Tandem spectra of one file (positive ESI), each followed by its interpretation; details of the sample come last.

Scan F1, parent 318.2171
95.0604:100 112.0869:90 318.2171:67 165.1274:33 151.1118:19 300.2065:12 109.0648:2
Ranked ion formulas (unconfirmed): C18H28N3O2+ 0.87. The first would be C18H27N3O2 as [M+H]+. Under C18H28N3O2+: peaks explained: 300.2065 C18H26N3O+, 165.1274 C11H17O+, 151.1118 C10H15O+, 112.0869 C5H10N3+, 95.0604 C5H7N2+. Precursor loses H2O to 300.2065. RT 4.4 min.

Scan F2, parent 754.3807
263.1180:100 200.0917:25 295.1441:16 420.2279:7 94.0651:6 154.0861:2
Small ions: 94.0651 C6H8N+. RT 4.3 min.

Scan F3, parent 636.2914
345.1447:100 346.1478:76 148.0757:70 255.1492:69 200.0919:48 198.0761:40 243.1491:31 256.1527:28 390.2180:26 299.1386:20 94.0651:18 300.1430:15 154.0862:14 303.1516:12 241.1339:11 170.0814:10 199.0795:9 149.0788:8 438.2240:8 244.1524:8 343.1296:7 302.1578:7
Small ions: 170.0814 C8H12NO3+, 154.0862 C8H12NO2+, 94.0651 C6H8N+. RT 4.5 min.

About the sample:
Source given for the study: environmental samples
Acquired on: Q Exactive
Sample: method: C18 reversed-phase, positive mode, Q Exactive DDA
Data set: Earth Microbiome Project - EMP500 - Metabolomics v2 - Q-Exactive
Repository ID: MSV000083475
